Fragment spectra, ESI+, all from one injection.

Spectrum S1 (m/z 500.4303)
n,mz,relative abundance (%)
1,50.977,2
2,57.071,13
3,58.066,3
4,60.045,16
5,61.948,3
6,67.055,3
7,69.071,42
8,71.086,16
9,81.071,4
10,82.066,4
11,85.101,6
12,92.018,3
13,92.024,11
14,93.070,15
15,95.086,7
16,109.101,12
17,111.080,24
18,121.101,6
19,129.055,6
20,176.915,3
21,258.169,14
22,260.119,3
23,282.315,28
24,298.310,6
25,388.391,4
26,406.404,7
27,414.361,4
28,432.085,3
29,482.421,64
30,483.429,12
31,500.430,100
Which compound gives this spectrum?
Ion formula probably C29H58NO5+. Confidence 0.78. Elutes at 9.9 min.

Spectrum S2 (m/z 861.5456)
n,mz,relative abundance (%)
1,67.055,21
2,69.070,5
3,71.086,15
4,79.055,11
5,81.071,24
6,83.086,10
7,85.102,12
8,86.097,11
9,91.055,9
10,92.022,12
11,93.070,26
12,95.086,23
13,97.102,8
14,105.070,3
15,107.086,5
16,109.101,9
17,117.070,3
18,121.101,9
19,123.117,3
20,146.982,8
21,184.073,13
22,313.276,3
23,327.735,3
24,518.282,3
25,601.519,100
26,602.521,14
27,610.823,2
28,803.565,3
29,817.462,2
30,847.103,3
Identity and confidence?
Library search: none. No formula scored well. Small ions: 95.086 C7H11+, 93.070 C7H9+, 86.097 C5H12N+, 85.102 C6H13+, 81.071 C6H9+, 79.055 C6H7+, 71.086 C5H11+, 67.055 C5H7+. Elutes at 12.1 min.

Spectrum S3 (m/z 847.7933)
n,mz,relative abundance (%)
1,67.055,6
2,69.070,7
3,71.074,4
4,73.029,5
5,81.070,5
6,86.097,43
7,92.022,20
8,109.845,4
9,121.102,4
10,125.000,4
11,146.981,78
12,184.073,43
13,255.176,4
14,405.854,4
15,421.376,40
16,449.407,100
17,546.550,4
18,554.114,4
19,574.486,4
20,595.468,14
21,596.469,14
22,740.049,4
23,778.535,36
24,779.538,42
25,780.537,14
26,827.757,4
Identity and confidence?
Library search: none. No formula scored well. Small ions: 86.097 C5H12N+, 81.070 C6H9+, 69.070 C5H9+, 67.055 C5H7+. Elutes at 11.8 min.

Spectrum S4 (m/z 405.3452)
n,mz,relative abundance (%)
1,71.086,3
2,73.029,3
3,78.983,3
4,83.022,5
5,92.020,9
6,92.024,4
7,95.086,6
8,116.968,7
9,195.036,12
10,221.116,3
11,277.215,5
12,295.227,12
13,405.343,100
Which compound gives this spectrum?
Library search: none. No formula scored well. Small ions: 95.086 C7H11+, 92.024 C4H2N3+, 71.086 C5H11+. Elutes at 8.9 min.

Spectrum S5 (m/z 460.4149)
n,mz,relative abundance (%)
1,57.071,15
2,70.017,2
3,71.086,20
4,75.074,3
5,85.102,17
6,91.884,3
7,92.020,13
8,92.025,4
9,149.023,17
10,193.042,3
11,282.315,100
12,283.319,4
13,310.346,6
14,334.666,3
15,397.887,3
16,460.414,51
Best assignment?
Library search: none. Formula candidates: C30H54NO2+ 0.74. The first would be C30H53NO2 as [M+H]+. Small ions: 85.102 C6H13+, 71.086 C5H11+. Elutes at 14.7 min.

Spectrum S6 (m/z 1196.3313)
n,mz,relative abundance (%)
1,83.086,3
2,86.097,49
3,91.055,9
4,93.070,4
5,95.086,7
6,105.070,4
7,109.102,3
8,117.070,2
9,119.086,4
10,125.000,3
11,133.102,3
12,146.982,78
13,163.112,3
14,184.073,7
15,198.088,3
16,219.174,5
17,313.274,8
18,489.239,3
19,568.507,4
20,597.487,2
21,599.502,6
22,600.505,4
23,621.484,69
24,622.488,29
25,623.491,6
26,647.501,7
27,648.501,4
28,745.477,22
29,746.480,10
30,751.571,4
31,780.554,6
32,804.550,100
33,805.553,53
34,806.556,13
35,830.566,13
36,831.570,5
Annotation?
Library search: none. No formula scored well. Small ions: 95.086 C7H11+, 91.055 C7H7+, 86.097 C5H12N+. Elutes at 13.8 min.

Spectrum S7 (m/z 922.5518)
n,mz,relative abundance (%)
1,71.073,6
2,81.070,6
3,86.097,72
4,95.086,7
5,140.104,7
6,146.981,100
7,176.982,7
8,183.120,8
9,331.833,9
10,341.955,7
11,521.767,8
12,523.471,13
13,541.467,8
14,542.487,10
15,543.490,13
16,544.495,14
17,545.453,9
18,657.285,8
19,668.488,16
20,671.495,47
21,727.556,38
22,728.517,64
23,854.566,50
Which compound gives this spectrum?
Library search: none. No formula scored well. Small ions: 95.086 C7H11+, 86.097 C5H12N+, 81.070 C6H9+. Elutes at 13.2 min.

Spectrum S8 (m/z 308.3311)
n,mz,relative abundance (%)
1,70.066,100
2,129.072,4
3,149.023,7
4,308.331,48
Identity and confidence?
Ion formula probably C21H42N+. This ion alone may not settle the call. Confidence 0.72. Elutes at 11.2 min.

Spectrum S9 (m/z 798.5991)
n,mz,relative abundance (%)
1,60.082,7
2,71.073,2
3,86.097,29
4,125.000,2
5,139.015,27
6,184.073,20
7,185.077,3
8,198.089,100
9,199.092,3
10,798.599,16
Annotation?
Ion formula probably C45H85NO8P+. Elutes at 14.2 min.

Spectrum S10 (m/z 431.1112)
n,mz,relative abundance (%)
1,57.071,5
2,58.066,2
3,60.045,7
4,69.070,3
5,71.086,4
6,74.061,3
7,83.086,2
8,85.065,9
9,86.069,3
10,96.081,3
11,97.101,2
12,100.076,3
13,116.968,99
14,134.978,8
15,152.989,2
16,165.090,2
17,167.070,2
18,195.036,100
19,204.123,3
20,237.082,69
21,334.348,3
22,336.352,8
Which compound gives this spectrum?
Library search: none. No formula scored well. Small ions: 85.065 C5H9O+, 60.045 C2H6NO+. Elutes at 11.3 min.

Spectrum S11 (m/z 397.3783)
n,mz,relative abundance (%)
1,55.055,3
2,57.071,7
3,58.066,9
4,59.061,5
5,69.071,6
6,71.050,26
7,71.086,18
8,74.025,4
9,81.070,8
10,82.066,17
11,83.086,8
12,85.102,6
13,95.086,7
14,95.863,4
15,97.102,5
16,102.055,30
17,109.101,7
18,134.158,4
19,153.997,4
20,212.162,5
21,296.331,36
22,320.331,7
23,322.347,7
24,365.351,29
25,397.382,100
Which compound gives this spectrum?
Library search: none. No formula scored well. Precursor loses C2H5NO2 to 322.347. Small ions: 109.101 C8H13+, 102.055 C4H8NO2+, 95.086 C7H11+, 83.086 C6H11+, 82.066 C5H8N+, 81.070 C6H9+, 71.086 C5H11+, 71.050 C4H7O+. Elutes at 10.5 min.

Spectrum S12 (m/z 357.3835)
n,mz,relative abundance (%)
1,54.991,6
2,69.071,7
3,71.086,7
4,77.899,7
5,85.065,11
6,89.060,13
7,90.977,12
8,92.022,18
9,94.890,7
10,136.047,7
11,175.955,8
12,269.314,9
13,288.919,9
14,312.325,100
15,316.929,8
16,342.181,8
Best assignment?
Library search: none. No formula scored well. Small ions: 89.060 C4H9O2+, 85.065 C5H9O+, 71.086 C5H11+, 69.071 C5H9+. Elutes at 9.1 min.

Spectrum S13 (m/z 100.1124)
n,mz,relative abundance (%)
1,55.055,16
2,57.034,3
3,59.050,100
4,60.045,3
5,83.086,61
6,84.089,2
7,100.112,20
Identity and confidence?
The ion is C6H14N+. Much of the strong signal is not assigned to this ion. Elutes at 12.8 min.

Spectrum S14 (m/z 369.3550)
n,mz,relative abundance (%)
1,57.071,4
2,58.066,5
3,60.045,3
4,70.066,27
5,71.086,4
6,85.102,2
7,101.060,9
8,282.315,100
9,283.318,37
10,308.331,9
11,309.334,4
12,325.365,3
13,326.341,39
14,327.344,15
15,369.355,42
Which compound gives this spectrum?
Ion formula probably C23H46NO2+. What was isolated is the M+1 isotope of that ion. Elutes at 11.1 min.

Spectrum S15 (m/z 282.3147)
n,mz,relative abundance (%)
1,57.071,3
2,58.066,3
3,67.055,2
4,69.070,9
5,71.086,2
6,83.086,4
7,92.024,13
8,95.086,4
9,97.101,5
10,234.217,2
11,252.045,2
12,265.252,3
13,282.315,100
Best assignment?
The ion is C19H40N+. Confidence 1.00. Elutes at 11.1 min.

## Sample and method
Organism or sample type: Homo sapiens
Instrument: Q-Exactive MS
Study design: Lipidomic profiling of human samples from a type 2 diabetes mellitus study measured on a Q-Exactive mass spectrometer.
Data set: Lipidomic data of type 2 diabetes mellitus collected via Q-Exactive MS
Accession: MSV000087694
